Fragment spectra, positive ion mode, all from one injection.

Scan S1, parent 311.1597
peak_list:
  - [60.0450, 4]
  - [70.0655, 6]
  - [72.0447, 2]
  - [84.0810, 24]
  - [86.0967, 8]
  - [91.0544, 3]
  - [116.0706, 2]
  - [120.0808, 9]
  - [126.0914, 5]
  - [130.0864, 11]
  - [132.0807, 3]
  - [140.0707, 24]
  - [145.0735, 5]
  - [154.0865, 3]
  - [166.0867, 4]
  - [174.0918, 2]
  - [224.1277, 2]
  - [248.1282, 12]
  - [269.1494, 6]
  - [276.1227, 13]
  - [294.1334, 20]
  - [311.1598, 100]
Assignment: Ion C15H23N2O5+, likely [M+H]+ of C15H22N2O5; structure open. This scan alone may not settle the call. RT 60 s.
Annotated peaks: 311.1598: precursor | 294.1334: C15H20NO5+ loss of NH3 | 276.1227: C15H18NO4+ loss of H2O + NH3 | 269.1494: C13H21N2O4+ loss of C2H2O | 248.1282: C14H18NO3+ loss of CH5NO2 | 224.1277: C12H18NO3+ loss of C3H5NO2 | 174.0918: C11H12NO+ | 166.0867: C9H12NO2+ | 154.0865: C8H12NO2+ | 140.0707: C7H10NO2+ | 132.0807: C9H10N+ | 130.0864: C6H12NO2+ | 126.0914: C7H12NO+ | 120.0808: C8H10N+ | 116.0706: C5H10NO2+ | 91.0544: C7H7+ | 86.0967: C5H12N+ | 84.0810: C5H10N+ | 72.0447: C3H6NO+ | 70.0655: C4H8N+ | 60.0450: C2H6NO+

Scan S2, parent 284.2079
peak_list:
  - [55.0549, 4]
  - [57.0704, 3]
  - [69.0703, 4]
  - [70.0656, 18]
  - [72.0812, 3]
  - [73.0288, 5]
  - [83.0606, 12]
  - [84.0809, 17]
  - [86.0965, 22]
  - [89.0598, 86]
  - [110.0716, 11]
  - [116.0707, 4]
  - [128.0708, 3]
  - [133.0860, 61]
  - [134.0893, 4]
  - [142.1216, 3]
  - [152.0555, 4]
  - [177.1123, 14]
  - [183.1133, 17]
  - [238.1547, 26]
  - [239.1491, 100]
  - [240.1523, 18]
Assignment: Best ion formula, uncertain: C12H30NO6+. Class: Organooxygen compounds. This scan alone may not settle the call. RT 64 s.
Annotated peaks: 239.1491: C10H23O6+ loss of C2H7N | 133.0860: C6H13O3+ | 89.0598: C4H9O2+ | 73.0288: C3H5O2+ | 69.0703: C5H9+

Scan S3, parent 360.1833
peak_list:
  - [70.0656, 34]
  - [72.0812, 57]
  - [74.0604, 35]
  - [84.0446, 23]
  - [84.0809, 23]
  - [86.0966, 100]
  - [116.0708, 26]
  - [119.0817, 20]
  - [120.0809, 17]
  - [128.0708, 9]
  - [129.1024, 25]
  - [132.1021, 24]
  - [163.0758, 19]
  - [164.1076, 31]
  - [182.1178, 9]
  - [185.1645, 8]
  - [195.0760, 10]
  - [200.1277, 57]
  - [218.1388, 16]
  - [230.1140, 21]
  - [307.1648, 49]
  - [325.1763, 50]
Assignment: Best ion formula, uncertain: C20H26NO5+. This scan alone may not settle the call. RT 64 s.
Annotated peaks: 218.1388: C10H20NO4+ | 200.1277: C10H18NO3+ | 182.1178: C10H16NO2+ | 164.1076: C10H14NO+ | 163.0758: C10H11O2+ | 132.1021: C6H14NO2+ | 128.0708: C6H10NO2+ | 120.0809: C8H10N+ | 116.0708: C5H10NO2+ | 86.0966: C5H12N+ | 84.0809: C5H10N+ | 84.0446: C4H6NO+ | 74.0604: C3H8NO+ | 72.0812: C4H10N+ | 70.0656: C4H8N+
Candidates for C20H22O5 [M+NH4]+, with the chance of each: Di(propylene glycol) dibenzoate, CC(COCC(C)OC(=O)c1ccccc1)OC(=O)c1ccccc1: 0.30 | 3-(2-benzoyloxypropoxy)propyl benzoate, CC(COCCCOC(=O)c1ccccc1)OC(=O)c1ccccc1: 0.03 | 2-(2-benzoyloxypropoxy)propyl benzoate, CC(COC(=O)c1ccccc1)OCC(C)OC(=O)c1ccccc1: 0.03 | none of these: 0.64

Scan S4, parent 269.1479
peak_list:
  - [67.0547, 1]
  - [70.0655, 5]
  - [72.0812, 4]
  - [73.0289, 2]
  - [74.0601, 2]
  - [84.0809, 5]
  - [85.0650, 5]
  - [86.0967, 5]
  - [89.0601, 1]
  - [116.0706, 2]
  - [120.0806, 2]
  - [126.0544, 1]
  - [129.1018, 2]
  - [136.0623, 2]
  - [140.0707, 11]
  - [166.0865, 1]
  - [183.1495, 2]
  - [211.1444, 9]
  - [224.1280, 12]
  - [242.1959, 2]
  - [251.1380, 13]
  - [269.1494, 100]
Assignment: Best ion formula, uncertain: C11H22N2NaO4+. Another ion of the same compound would help confirm this. RT 63 s.
Annotated peaks: 269.1494: precursor | 251.1380: C11H20N2NaO3+ loss of H2O | 211.1444: C11H19N2O2+ loss of H3NaO2 | 183.1495: C10H19N2O+ loss of CH3NaO3 | 166.0865: C9H12NO2+ | 140.0707: C7H10NO2+ | 136.0623: C7H8N2O+• | 129.1018: C6H13N2O+ | 126.0544: C6H8NO2+ | 120.0806: C8H10N+ | 116.0706: C5H10NO2+ | 89.0601: C4H9O2+ | 86.0967: C5H12N+ | 85.0650: C5H9O+ | 84.0809: C5H10N+ | 74.0601: C3H8NO+ | 73.0289: C3H5O2+ | 72.0812: C4H10N+ | 70.0655: C4H8N+ | 67.0547: C5H7+

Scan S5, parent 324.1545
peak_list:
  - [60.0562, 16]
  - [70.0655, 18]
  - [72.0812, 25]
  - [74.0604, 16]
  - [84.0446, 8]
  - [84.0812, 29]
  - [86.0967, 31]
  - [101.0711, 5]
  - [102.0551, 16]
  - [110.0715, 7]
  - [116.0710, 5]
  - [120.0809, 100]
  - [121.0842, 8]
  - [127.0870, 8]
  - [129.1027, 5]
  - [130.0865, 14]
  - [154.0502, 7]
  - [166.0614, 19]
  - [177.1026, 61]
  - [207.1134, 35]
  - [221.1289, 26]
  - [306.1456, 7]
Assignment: Ion C15H22N3O5+, likely [M+H]+ of C15H21N3O5; structure open. RT 63 s.
Annotated peaks: 306.1456: C15H20N3O4+ loss of H2O | 221.1289: C12H17N2O2+ | 207.1134: C11H15N2O2+ | 177.1026: C10H13N2O+ | 166.0614: C7H8N3O2+ | 154.0502: C7H8NO3+ | 130.0865: C6H12NO2+ | 129.1027: C6H13N2O+ | 127.0870: C6H11N2O+ | 120.0809: C8H10N+ | 116.0710: C5H10NO2+ | 110.0715: C5H8N3+ | 102.0551: C4H8NO2+ | 101.0711: C4H9N2O+ | 86.0967: C5H12N+ | 84.0812: C5H10N+ | 84.0446: C4H6NO+ | 74.0604: C3H8NO+ | 72.0812: C4H10N+ | 70.0655: C4H8N+
Candidates for C15H21N3O5 [M+H]+, with the chance of each: Gly-Phe-Thr, CC(O)C(NC(=O)C(Cc1ccccc1)NC(=O)CN)C(=O)O: 0.25 | Phe-Gly-Thr, CC(O)C(NC(=O)CNC(=O)C(N)Cc1ccccc1)C(=O)O: 0.03 | none of these: 0.72

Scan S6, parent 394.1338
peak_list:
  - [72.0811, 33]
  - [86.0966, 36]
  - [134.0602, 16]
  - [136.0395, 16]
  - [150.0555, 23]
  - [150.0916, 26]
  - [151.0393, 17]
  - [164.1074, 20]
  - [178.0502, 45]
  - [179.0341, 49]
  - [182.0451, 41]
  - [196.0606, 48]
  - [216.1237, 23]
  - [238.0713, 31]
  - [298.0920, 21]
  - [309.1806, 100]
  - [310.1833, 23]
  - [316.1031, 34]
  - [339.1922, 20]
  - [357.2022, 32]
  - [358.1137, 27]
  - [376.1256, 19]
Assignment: Ion C15H24NO11+, likely [M+H]+ of C15H23NO11; structure open. RT 60 s.
Annotated peaks: 376.1256: C15H22NO10+ loss of H2O | 358.1137: C15H20NO9+ loss of 2 H2O | 316.1031: C13H18NO8+ loss of C2H6O3 | 298.0920: C13H16NO7+ loss of C2H8O4 | 216.1237: C10H18NO4+ | 196.0606: C9H10NO4+ | 182.0451: C8H8NO4+ | 179.0341: C9H7O4+ | 178.0502: C9H8NO3+ | 164.1074: C10H14NO+ | 151.0393: C8H7O3+ | 150.0916: C9H12NO+ | 150.0555: C8H8NO2+ | 136.0395: C7H6NO2+ | 134.0602: C8H8NO+ | 86.0966: C5H12N+ | 72.0811: C4H10N+
Candidates for C15H23NO11 [M+H]+, with the chance of each: CC(=O)NC1C(O)CC(O)(C(=O)O)OC1C(OC(C)=O)C(O)COC(C)=O: 0.23 | CC(=O)NC1C(O)CC(O)(C(=O)O)OC1C(O)C(COC(C)=O)OC(C)=O: 0.06 | CC(=O)OCC(O)C(O)C1OC(O)(C(=O)O)C(C(C)=O)C(OC(C)=O)C1N: 0.04 | CC(=O)NC(C(O)CC(=O)C(=O)O)C(O)C(O)C(COC(C)=O)OC(C)=O: 0.04 | CC(=O)NC(C(O)CC(=O)C(=O)O)C(O)C(OC(C)=O)C(O)COC(C)=O: 0.04 | none of these: 0.59

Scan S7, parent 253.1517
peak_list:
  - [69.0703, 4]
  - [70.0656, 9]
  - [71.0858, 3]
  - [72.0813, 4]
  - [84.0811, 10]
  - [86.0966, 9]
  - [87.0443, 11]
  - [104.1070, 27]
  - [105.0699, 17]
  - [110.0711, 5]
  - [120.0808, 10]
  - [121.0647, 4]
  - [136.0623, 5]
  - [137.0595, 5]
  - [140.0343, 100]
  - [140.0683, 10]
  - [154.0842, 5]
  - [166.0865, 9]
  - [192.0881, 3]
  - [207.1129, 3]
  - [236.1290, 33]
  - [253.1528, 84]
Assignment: Best ion formula, uncertain: C11H22N2NaO3+. This scan alone may not settle the call. RT 59 s.

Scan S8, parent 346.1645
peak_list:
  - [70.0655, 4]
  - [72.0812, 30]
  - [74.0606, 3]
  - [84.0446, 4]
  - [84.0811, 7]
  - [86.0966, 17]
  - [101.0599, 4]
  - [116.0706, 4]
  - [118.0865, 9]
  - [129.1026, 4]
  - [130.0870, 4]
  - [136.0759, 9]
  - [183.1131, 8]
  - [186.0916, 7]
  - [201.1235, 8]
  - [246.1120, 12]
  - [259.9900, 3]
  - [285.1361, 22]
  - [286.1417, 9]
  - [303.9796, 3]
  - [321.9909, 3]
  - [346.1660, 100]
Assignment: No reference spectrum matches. No confident formula. Small ions: 130.0870 C6H12NO2+, 118.0865 C5H12NO2+, 116.0706 C5H10NO2+, 86.0966 C5H12N+, 84.0811 C5H10N+, 84.0446 C4H6NO+, 74.0606 C3H8NO+, 72.0812 C4H10N+, 70.0655 C4H8N+. Often a marker: 86.0966 (leucine or isoleucine immonium), 84.0811 (lysine or pipecolate immonium); isomers are possible. RT 66 s.

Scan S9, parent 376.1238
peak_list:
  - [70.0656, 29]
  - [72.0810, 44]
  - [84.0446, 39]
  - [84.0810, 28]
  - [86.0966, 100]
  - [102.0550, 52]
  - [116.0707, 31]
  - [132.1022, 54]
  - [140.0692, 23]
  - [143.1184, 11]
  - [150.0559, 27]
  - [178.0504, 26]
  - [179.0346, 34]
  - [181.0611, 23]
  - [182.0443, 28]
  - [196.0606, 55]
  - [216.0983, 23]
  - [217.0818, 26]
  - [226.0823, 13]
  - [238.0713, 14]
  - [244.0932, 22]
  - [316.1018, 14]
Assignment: Ion C15H22NO10+, likely [M+H]+ of C15H21NO10; structure open. RT 61 s.
Annotated peaks: 316.1018: C13H18NO8+ loss of C2H4O2 | 244.0932: C11H16O6+• | 238.0713: C11H12NO5+ | 226.0823: C11H14O5+• | 196.0606: C9H10NO4+ | 182.0443: C8H8NO4+ | 179.0346: C9H7O4+ | 178.0504: C9H8NO3+ | 150.0559: C8H8NO2+ | 132.1022: C6H14NO2+ | 116.0707: C5H10NO2+ | 102.0550: C4H8NO2+ | 86.0966: C5H12N+ | 84.0810: C5H10N+ | 84.0446: C4H6NO+ | 72.0810: C4H10N+ | 70.0656: C4H8N+

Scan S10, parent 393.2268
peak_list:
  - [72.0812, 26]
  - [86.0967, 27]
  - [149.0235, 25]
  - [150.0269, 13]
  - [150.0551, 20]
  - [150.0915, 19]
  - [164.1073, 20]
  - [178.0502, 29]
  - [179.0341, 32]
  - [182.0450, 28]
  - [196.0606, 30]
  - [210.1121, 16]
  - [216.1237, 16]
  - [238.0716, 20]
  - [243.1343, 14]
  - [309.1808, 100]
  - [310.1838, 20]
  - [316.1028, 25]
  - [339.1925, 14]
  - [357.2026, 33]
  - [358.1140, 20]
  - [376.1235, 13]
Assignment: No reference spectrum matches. No confident formula. Small ions: 86.0967 C5H12N+, 72.0812 C4H10N+. Often a marker: 86.0967 (leucine or isoleucine immonium); isomers are possible. RT 61 s.

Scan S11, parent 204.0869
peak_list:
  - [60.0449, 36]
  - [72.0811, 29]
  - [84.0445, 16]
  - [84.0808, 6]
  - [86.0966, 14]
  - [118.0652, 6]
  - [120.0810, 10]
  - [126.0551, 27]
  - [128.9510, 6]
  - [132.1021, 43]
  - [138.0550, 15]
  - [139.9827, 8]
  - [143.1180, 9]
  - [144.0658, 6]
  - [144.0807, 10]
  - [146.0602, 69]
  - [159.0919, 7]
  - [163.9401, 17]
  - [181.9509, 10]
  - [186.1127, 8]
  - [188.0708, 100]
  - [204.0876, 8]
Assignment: Best ion formula, uncertain: C8H14NO5+. Much of the strong signal is not assigned to this ion. RT 56 s.

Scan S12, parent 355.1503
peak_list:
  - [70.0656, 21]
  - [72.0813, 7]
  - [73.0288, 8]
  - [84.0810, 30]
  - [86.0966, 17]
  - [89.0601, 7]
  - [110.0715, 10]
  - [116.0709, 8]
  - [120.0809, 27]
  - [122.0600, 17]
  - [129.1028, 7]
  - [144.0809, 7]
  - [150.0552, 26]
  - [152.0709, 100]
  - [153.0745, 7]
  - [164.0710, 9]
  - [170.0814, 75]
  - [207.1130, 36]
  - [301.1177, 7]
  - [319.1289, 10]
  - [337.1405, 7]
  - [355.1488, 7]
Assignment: Ion C16H23N2O7+, likely [M+H]+ of C16H22N2O7; structure open. RT 57 s.
Annotated peaks: 355.1488: precursor | 337.1405: C16H21N2O6+ loss of H2O | 319.1289: C16H19N2O5+ loss of 2 H2O | 301.1177: C16H17N2O4+ loss of 3 H2O | 207.1130: C11H15N2O2+ | 170.0814: C8H12NO3+ | 164.0710: C9H10NO2+ | 152.0709: C8H10NO2+ | 150.0552: C8H8NO2+ | 144.0809: C10H10N+ | 129.1028: C6H13N2O+ | 122.0600: C7H8NO+ | 120.0809: C8H10N+ | 116.0709: C5H10NO2+ | 89.0601: C4H9O2+ | 86.0966: C5H12N+ | 84.0810: C5H10N+ | 73.0288: C3H5O2+ | 72.0813: C4H10N+ | 70.0656: C4H8N+

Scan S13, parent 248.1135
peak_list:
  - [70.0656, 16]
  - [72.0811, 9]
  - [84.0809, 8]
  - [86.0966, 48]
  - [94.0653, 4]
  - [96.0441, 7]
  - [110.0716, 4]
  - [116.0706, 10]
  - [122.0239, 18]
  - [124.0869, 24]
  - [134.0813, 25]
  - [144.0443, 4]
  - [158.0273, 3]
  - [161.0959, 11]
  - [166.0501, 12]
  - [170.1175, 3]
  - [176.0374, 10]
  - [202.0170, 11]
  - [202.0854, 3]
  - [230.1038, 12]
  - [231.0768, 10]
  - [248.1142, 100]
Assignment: Best ion formula, uncertain: C11H14N5O2+. This scan alone may not settle the call. RT 65 s.

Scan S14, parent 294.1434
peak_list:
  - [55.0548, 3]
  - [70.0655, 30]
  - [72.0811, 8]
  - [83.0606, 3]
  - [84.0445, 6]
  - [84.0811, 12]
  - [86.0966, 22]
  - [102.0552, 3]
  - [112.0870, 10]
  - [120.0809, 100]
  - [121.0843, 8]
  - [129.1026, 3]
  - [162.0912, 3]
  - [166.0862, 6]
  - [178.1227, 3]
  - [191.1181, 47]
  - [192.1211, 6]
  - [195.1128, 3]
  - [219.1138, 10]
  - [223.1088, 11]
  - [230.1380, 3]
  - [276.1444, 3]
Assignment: [M+H]+ of C14H19N3O4; a weak lead is Gln-Phe, NC(=O)CCC(N)C(=O)NC(Cc1ccccc1)C(=O)O or something close to it. RT 56 s.
Annotated peaks: 223.1088: C11H15N2O3+ loss of C3H5NO | 219.1138: C12H15N2O2+ loss of C2H5NO2 | 191.1181: C11H15N2O+ | 166.0862: C9H12NO2+ | 120.0809: C8H10N+ | 112.0870: C5H10N3+ | 86.0966: C5H12N+ | 84.0811: C5H10N+ | 84.0445: C4H6NO+ | 72.0811: C4H10N+ | 70.0655: C4H8N+
Candidates for C14H19N3O4 [M+H]+, with the chance of each: Gln-Phe, NC(=O)CCC(N)C(=O)NC(Cc1ccccc1)C(=O)O: 0.60 | none of these: 0.40

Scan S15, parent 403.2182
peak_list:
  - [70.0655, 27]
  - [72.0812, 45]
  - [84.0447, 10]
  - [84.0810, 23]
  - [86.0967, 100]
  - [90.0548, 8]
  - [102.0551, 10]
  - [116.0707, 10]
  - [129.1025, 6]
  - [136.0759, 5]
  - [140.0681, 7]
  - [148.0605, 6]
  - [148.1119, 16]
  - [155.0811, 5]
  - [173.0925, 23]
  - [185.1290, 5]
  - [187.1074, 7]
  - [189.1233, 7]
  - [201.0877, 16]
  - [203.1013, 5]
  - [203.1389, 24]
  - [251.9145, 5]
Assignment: Ion C17H31N4O7+, likely [M+H]+ of C17H30N4O7; structure open. RT 58 s.
Annotated peaks: 203.1389: C9H19N2O3+ | 201.0877: C8H13N2O4+ | 189.1233: C8H17N2O3+ | 187.1074: C8H15N2O3+ | 185.1290: C9H17N2O2+ | 173.0925: C7H13N2O3+ | 155.0811: C7H11N2O2+ | 148.1119: C10H14N+ | 148.0605: C5H10NO4+ | 136.0759: C8H10NO+ | 129.1025: C6H13N2O+ | 116.0707: C5H10NO2+ | 102.0551: C4H8NO2+ | 90.0548: C3H8NO2+ | 86.0967: C5H12N+ | 84.0810: C5H10N+ | 84.0447: C4H6NO+ | 72.0812: C4H10N+ | 70.0655: C4H8N+

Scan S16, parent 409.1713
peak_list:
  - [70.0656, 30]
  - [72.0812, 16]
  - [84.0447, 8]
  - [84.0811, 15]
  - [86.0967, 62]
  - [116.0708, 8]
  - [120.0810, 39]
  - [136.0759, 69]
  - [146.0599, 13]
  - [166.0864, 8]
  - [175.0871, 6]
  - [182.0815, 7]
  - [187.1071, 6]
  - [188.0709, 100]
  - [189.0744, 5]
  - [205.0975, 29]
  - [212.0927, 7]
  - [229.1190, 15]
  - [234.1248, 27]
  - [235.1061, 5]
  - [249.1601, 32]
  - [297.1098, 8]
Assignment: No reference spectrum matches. Formula candidates: C18H25N4O7+ 0.12. Small ions: 120.0810 C8H10N+, 116.0708 C5H10NO2+, 86.0967 C5H12N+, 84.0811 C5H10N+, 84.0447 C4H6NO+, 72.0812 C4H10N+, 70.0656 C4H8N+. Often a marker: 120.0810 (phenylalanine immonium), 86.0967 (leucine or isoleucine immonium), 70.0656 (proline immonium); isomers are possible. RT 61 s.

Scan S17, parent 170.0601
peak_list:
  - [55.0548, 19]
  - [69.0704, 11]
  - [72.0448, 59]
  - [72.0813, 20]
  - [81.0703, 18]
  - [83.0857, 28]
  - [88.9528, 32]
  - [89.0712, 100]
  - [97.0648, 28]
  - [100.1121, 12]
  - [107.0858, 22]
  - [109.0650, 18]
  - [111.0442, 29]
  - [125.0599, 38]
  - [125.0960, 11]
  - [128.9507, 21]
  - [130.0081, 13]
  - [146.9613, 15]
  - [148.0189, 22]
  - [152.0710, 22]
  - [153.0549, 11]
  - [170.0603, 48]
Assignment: Best ion formula, uncertain: C11H8NO+. Possibly formed in the source. Much of the strong signal is not assigned to this ion. RT 61 s.

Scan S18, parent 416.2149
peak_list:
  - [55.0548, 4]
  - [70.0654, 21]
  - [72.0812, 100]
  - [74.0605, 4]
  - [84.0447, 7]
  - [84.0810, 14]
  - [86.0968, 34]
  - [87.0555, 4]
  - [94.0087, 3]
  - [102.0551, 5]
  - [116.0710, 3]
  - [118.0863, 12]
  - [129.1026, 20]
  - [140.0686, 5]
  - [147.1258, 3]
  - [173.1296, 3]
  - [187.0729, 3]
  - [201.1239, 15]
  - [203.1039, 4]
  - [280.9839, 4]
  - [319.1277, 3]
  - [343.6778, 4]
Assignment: Best ion formula, uncertain: C17H30N5O7+. Another ion of the same compound would help confirm this. RT 65 s.
Annotated peaks: 203.1039: C8H15N2O4+ | 201.1239: C9H17N2O3+ | 129.1026: C6H13N2O+ | 118.0863: C5H12NO2+ | 102.0551: C4H8NO2+ | 87.0555: C3H7N2O+ | 86.0968: C5H12N+ | 84.0810: C5H10N+ | 84.0447: C4H6NO+ | 72.0812: C4H10N+ | 70.0654: C4H8N+ | 55.0548: C4H7+

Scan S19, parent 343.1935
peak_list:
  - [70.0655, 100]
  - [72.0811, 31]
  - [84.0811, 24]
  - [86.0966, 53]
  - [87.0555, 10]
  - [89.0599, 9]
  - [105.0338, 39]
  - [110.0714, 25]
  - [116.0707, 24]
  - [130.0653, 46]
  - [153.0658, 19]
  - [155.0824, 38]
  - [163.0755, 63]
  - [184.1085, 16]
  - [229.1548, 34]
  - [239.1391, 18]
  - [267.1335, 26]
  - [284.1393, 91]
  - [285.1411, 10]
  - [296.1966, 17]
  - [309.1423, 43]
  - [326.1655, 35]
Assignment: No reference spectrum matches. No confident formula. Small ions: 130.0653 C9H8N+, 116.0707 C5H10NO2+, 89.0599 C4H9O2+, 87.0555 C3H7N2O+, 86.0966 C5H12N+, 84.0811 C5H10N+, 72.0811 C4H10N+, 70.0655 C4H8N+. Often a marker: 130.0653 (indole methylene), 86.0966 (leucine or isoleucine immonium), 84.0811 (lysine or pipecolate immonium); isomers are possible. RT 66 s.

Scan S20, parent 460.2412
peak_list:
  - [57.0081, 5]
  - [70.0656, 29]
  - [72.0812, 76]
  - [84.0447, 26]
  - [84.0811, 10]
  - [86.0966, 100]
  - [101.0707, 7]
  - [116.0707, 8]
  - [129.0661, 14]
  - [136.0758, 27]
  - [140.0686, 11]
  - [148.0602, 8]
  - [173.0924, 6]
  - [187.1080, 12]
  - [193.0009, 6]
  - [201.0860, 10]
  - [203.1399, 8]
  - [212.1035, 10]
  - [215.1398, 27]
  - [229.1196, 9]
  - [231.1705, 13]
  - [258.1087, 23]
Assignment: Ion C19H34N5O8+, likely [M+H]+ of C19H33N5O8; structure open. This scan alone may not settle the call. RT 58 s.
Annotated peaks: 258.1087: C10H16N3O5+ | 231.1705: C11H23N2O3+ | 229.1196: C10H17N2O4+ | 215.1398: C10H19N2O3+ | 212.1035: C9H14N3O3+ | 203.1399: C9H19N2O3+ | 187.1080: C8H15N2O3+ | 173.0924: C7H13N2O3+ | 148.0602: C5H10NO4+ | 140.0686: C5H8N4O+• | 136.0758: C8H10NO+ | 129.0661: C5H9N2O2+ | 116.0707: C5H10NO2+ | 101.0707: C4H9N2O+ | 86.0966: C5H12N+ | 84.0811: C5H10N+ | 84.0447: C4H6NO+ | 72.0812: C4H10N+ | 70.0656: C4H8N+

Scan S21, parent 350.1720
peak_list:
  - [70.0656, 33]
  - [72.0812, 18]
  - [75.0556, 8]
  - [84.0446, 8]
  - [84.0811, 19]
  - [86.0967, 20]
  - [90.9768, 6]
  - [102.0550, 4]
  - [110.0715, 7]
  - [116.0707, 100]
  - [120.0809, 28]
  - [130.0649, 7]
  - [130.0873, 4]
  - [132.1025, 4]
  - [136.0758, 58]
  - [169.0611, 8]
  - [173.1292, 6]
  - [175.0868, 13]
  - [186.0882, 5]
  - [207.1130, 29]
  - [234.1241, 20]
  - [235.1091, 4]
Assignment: [M+H]+ of C17H23N3O5; a weak lead is Ala-Tyr-Pro, CC(N)C(=O)NC(Cc1ccc(O)cc1)C(=O)N1CCCC1C(=O)O or something close to it. RT 66 s.
Annotated peaks: 235.1091: C12H15N2O3+ | 234.1241: C12H16N3O2+ | 207.1130: C11H15N2O2+ | 186.0882: C7H12N3O3+ | 175.0868: C10H11N2O+ | 173.1292: C8H17N2O2+ | 169.0611: C7H9N2O3+ | 136.0758: C8H10NO+ | 132.1025: C6H14NO2+ | 130.0873: C6H12NO2+ | 130.0649: C9H8N+ | 120.0809: C8H10N+ | 116.0707: C5H10NO2+ | 110.0715: C5H8N3+ | 102.0550: C4H8NO2+ | 86.0967: C5H12N+ | 84.0811: C5H10N+ | 84.0446: C4H6NO+ | 75.0556: C2H7N2O+ | 72.0812: C4H10N+ | 70.0656: C4H8N+
Candidates for C17H23N3O5 [M+H]+, with the chance of each: Ala-Tyr-Pro, CC(N)C(=O)NC(Cc1ccc(O)cc1)C(=O)N1CCCC1C(=O)O: 0.10 | none of these: 0.90

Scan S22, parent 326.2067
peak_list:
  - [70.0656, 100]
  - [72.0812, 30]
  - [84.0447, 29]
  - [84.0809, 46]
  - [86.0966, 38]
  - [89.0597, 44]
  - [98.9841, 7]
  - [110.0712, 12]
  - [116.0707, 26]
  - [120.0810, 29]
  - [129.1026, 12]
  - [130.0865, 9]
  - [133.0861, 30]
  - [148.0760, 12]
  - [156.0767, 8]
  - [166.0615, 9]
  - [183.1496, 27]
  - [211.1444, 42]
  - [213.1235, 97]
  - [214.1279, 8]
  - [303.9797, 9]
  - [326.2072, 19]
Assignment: [M+H]+ of C16H27N3O4; a weak lead is Ile-Pro-Pro, CCC(C)C(N)C(=O)N1CCCC1C(=O)N1CCCC1C(=O)O or something close to it. RT 61 s.
Annotated peaks: 326.2072: precursor | 213.1235: C10H17N2O3+ | 211.1444: C11H19N2O2+ | 183.1496: C10H19N2O+ | 166.0615: C7H8N3O2+ | 156.0767: C6H10N3O2+ | 148.0760: C9H10NO+ | 130.0865: C6H12NO2+ | 129.1026: C6H13N2O+ | 120.0810: C8H10N+ | 116.0707: C5H10NO2+ | 110.0712: C5H8N3+ | 86.0966: C5H12N+ | 84.0809: C5H10N+ | 84.0447: C4H6NO+ | 72.0812: C4H10N+ | 70.0656: C4H8N+
Candidates for C16H27N3O4 [M+H]+, with the chance of each: Ile-Pro-Pro, CCC(C)C(N)C(=O)N1CCCC1C(=O)N1CCCC1C(=O)O: 0.52 | Leu-Pro-Pro, CC(C)CC(N)C(=O)N1CCCC1C(=O)N1CCCC1C(=O)O: 0.13 | none of these: 0.35

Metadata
Organism: Mus musculus
Mass spectrometer: Q Exactive
Study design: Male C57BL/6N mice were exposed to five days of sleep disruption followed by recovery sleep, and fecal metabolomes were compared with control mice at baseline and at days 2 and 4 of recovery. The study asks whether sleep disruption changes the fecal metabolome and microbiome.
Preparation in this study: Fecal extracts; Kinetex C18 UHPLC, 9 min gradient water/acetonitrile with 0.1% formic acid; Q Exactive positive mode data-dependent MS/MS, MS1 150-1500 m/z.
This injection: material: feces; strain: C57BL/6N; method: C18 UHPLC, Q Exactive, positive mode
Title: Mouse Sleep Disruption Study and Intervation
Tags: Sleep Disruption
